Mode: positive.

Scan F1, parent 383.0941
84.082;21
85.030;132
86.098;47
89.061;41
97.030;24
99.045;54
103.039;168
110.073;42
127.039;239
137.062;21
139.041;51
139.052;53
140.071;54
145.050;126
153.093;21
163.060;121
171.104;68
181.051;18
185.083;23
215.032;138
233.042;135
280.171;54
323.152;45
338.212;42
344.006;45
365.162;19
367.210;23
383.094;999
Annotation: Small ions: 163.060 C6H11O5+, 145.050 C6H9O4+, 140.071 C7H10NO2+, 127.039 C6H7O3+, 103.039 C4H7O3+. Possible markers: 163.060 (hexose oxonium). No formula scored well. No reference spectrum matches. Observed at 1.7 min.

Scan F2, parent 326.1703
89.060;37
95.061;36
99.081;25
110.072;92 = C5H8N3+
133.086;24
156.077;35
253.154;39
262.155;76 = C14H20N3O2+ loss of CH2O2 + H2O
265.156;57
280.165;999 = C14H22N3O3+ loss of CH2O2
281.170;167
282.178;34
283.175;39
307.151;21
309.168;25
326.170;870 = precursor
Annotation: Ion C15H24N3O5+, likely [M+H]+ of C15H23N3O5; structure open. Class: Carboxylic acids and derivatives. Observed at 1.7 min.
Possible structures for C15H23N3O5 [M+H]+ (probability): O=C(O)CCCCCCCC(=O)NC(Cc1cnc[nH]1)C(=O)O (in silico), p=0.20 | something else, p=0.80

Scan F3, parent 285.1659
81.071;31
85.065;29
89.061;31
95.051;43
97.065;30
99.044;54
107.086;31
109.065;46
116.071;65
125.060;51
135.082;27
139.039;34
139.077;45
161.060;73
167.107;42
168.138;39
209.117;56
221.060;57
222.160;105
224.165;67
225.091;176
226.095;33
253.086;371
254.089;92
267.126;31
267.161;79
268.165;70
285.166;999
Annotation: Small ions: 107.086 C8H11+, 85.065 C5H9O+, 81.071 C6H9+. No formula scored well. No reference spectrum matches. Observed at 1.7 min.

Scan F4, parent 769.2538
123.044;504 = C7H7O2+
124.047;33
139.039;999 = C7H7O3+
140.042;81
147.044;132 = C9H7O2+
151.039;41 = C8H7O3+
153.054;54 = C8H9O3+
161.059;20
163.039;28
165.054;227 = C9H9O3+
166.058;24
169.049;28
181.049;27
185.081;434 = C9H13O4+
186.084;39
197.080;26
207.065;69 = C11H11O4+
209.080;37
227.091;26
271.081;28
273.075;31
281.102;28
291.086;452 = C15H15O6+
292.089;84
397.146;24
Annotation: Ion formula probably C35H45O19+. Observed at 1.8 min.

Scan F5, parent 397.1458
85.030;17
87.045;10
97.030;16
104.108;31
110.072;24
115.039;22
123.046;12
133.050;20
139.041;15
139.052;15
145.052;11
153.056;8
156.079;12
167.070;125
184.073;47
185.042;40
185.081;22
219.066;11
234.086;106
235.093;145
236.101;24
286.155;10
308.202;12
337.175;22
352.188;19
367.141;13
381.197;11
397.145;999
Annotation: Losses from the precursor: C6H10O5 to 235.093. Small ions: 115.039 C5H7O3+. No formula scored well. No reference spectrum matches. Observed at 1.8 min.

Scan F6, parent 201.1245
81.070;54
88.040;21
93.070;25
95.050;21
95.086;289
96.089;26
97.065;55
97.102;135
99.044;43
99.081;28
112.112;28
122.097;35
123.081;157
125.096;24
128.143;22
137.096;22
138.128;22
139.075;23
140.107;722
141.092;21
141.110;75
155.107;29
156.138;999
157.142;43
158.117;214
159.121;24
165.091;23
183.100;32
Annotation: Small ions: 158.117 C8H16NO2+, 140.107 C8H14NO+, 97.102 C7H13+, 97.065 C6H9O+, 95.086 C7H11+, 81.070 C6H9+. No formula scored well. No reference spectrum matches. Observed at 1.8 min.

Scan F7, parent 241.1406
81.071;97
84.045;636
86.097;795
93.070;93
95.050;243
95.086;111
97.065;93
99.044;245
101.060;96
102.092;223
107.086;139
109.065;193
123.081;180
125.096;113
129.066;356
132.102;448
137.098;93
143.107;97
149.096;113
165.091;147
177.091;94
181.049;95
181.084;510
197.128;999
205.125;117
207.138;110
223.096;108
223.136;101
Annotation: Small ions: 143.107 C8H15O2+, 132.102 C6H14NO2+, 102.092 C5H12NO+, 101.060 C5H9O2+. No formula scored well. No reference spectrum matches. Observed at 1.8 min.

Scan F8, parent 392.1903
85.029;37
107.049;108 = C7H7O+
135.080;64 = C9H11O+
149.023;619 = C8H5O3+
150.027;98
163.075;374 = C10H11O2+
164.079;58
167.034;64 = C8H7O4+
167.070;707 = C9H11O3+
168.074;78
185.081;22
195.101;373 = C11H15O3+
196.105;56
213.112;999 = C11H17O4+
214.115;145
231.065;39
Annotation: [M+NH4]+ of C17H26O9; a weak lead is Dihydrosyringin, COc1cc(CCCO)cc(OC)c1OC1OC(CO)C(O)C(O)C1O or something close to it. Class: Organooxygen compounds. Observed at 1.8 min.
Possible structures for C17H26O9 [M+NH4]+ (probability): Dihydrosyringin, COc1cc(CCCO)cc(OC)c1OC1OC(CO)C(O)C(O)C1O, p=0.62 | something else, p=0.38

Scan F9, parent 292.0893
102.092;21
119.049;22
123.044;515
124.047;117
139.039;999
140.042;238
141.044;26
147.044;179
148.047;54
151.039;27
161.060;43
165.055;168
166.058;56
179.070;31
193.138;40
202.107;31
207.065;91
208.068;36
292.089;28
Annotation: Ion C15H15O6+, likely [M+H]+ of C15H14O6; structure open. What was isolated is the M+1 isotope of that ion. Observed at 1.8 min.

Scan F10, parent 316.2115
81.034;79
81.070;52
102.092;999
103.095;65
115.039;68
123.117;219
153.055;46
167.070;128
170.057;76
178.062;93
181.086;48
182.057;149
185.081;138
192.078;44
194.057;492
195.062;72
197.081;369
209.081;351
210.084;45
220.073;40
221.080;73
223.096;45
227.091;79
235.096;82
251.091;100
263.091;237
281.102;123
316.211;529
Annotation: Ion formula probably C16H30NO5+. A better scan would help confirm this. Observed at 1.8 min.

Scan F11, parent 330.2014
85.040;286 = C3H5N2O+
86.097;68 = C5H12N+
89.060;49 = C4H9O2+
99.045;34
99.056;42 = C4H7N2O+
107.050;34
116.071;432 = C5H10NO2+
120.081;42 = C8H10N+
137.071;208 = C7H9N2O+
149.060;60 = C9H9O2+
153.055;40
154.123;94 = C9H16NO+
155.107;94 = C9H15O2+
159.077;42 = C6H11N2O3+
165.066;47 = C8H9N2O2+
182.092;216 = C8H12N3O2+
185.081;100 = C9H13O4+
197.081;67 = C10H13O4+
197.129;108 = C10H17N2O2+
198.085;42
200.103;999 = C8H14N3O3+
201.107;109
215.139;266 = C10H19N2O3+
223.055;31
249.160;48 = C14H21N2O2+ loss of CH7NO3
294.181;35
312.191;195 = C15H26N3O4+ loss of H2O
330.202;675 = precursor
Annotation: Ion formula probably C15H28N3O5+. A better scan would help confirm this. Observed at 1.8 min.

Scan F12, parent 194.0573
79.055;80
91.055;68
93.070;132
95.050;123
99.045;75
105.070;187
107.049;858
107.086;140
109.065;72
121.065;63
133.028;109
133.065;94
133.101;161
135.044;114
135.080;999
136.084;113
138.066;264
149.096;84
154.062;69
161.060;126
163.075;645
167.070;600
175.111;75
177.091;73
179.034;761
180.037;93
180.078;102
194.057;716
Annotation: Small ions: 138.066 C6H8N3O+, 121.065 C8H9O+, 99.045 C5H7O2+, 95.050 C6H7O+, 91.055 C7H7+, 79.055 C6H7+. No formula scored well. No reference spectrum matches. Observed at 1.9 min.

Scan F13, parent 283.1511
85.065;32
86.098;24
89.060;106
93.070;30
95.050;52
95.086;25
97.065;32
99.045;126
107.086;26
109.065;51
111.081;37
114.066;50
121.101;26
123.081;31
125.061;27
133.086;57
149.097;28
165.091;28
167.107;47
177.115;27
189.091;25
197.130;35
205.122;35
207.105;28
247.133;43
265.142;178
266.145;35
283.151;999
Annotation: Losses from the precursor: H2O to 265.142. Small ions: 133.086 C6H13O3+, 121.101 C9H13+, 114.066 C4H8N3O+, 111.081 C7H11O+, 107.086 C8H11+, 99.045 C5H7O2+, 97.065 C6H9O+, 95.086 C7H11+, 93.070 C7H9+, 89.060 C4H9O2+, 85.065 C5H9O+. Possible markers: 133.086 (polyethylene glycol unit), 89.060 (polyethylene glycol unit). Candidate ion formulas, none certain: C11H19N6O3+ 0.25. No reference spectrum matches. Observed at 1.9 min.

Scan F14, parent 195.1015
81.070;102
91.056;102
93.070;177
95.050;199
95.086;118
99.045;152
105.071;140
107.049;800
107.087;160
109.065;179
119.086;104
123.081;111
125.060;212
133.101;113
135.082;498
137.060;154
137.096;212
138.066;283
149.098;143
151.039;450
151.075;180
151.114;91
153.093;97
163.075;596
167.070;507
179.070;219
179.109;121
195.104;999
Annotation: Losses from the precursor: C2H4 to 167.070, CH4O to 163.075. Candidate ion formulas, none certain: C11H15O3+ 0.90. If C11H15O3+: assigned ions: 179.070 C10H11O3+, 167.070 C9H11O3+, 163.075 C10H11O2+, 151.075 C9H11O2+, 151.039 C8H7O3+, 137.096 C9H13O+, 137.060 C8H9O2+, 133.101 C10H13+, 125.060 C7H9O2+, 119.086 C9H11+, 109.065 C7H9O+, 107.049 C7H7O+, 99.045 C5H7O2+, 95.086 C7H11+, 95.050 C6H7O+, 93.070 C7H9+, 81.070 C6H9+. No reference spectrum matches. Observed at 1.9 min.

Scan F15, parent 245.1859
81.070;48 = C6H9+
86.061;22
86.097;999 = C5H12N+
87.100;73
95.050;70 = C6H7O+
99.044;103 = C5H7O2+
101.060;40
109.065;45 = C7H9O+
129.055;20
132.029;37
132.102;65 = C6H14NO2+
135.080;29
139.075;22
151.112;48 = C10H15O+ loss of C2H10N2O2
153.091;74 = C9H13O2+ loss of C3H12N2O
163.112;24
167.107;67 = C10H15O2+ loss of C2H10N2O
169.122;50 = C10H17O2+ loss of C2H8N2O
179.106;21
191.106;29
197.116;22
209.117;65
211.133;100
245.186;65 = precursor
Annotation: [M+H]+ of C12H24N2O3; a weak lead is Leucylleucine, CC(C)CC(N)C(=O)NC(CC(C)C)C(=O)O or something close to it. Class: Carboxylic acids and derivatives. Observed at 2.0 min.
Possible structures for C12H24N2O3 [M+H]+ (probability): H-Leu-Ile-OH, CCC(C)C(NC(=O)C(N)CC(C)C)C(=O)O, p=0.06 | Leucylleucine, CC(C)CC(N)C(=O)NC(CC(C)C)C(=O)O, p=0.05 | something else, p=0.89

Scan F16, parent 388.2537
87.045;43 = C4H7O2+
89.060;999 = C4H9O2+ from *CCOCCO
90.063;54
95.086;26
133.086;700 = C6H13O3+ from *CCOCCOCCO
134.089;57
177.112;215 = C8H17O4+ from *CCOCCOCCOCCO
178.115;23
207.138;30
221.138;34
283.175;26
327.201;28
371.227;286 = C16H35O9+ loss of NH3
372.231;69
Annotation: [M+NH4]+ of C16H34O9, probably Octaethylene glycol, OCCOCCOCCOCCOCCOCCOCCOCCO. Class: Organooxygen compounds. Observed at 2.0 min.
Possible structures for C16H34O9 [M+NH4]+ (probability): Octaethylene glycol, OCCOCCOCCOCCOCCOCCOCCOCCO, p=0.90 | something else, p=0.10

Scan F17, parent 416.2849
87.045;42 = C4H7O2+
89.060;999 = C4H9O2+
90.063;50
131.070;22
133.086;938 = C6H13O3+
134.089;76
177.112;366 = C8H17O4+
178.115;33
221.138;60 = C10H21O5+
239.149;24
283.175;63 = C12H27O7+
327.201;50 = C14H31O8+ loss of C4H11NO
371.227;651 = C16H35O9+ loss of C2H7N
372.231;147
416.285;158 = precursor
Annotation: Ion C18H42NO9+, likely [M+NH4]+ of C18H38O9; structure open. Class: Organooxygen compounds. Observed at 2.0 min.
Possible structures for C18H38O9 [M+NH4]+ (probability): 3,6,9,12,15,18,21,24-octaoxahexacosan-1-ol, CCOCCOCCOCCOCCOCCOCCOCCOCCO, p=0.41 | something else, p=0.59

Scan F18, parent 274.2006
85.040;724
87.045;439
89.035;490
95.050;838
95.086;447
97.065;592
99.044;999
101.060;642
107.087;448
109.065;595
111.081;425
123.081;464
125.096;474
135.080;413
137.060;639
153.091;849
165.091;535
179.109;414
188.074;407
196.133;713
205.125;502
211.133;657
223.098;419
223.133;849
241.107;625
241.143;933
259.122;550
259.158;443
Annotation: Ion formula probably C14H28NO4+. A better scan would help confirm this. Observed at 2.0 min.

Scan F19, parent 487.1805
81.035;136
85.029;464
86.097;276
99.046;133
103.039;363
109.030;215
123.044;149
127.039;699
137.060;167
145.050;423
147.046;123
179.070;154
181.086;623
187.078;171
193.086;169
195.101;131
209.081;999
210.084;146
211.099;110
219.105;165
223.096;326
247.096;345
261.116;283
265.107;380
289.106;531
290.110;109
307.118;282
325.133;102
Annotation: Losses from the precursor: C6H12O6 to 307.118. Small ions: 127.039 C6H7O3+, 123.044 C7H7O2+, 103.039 C4H7O3+, 86.097 C5H12N+, 85.029 C4H5O2+. No formula scored well. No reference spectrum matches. Observed at 2.0 min.

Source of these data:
Listed for the study as a whole: Homo sapiens, environmental samples
MS platform: Orbitrap (Q-Exactive)
Preparation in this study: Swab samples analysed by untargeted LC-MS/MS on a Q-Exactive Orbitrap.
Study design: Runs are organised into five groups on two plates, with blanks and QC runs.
Material: swab
Accession: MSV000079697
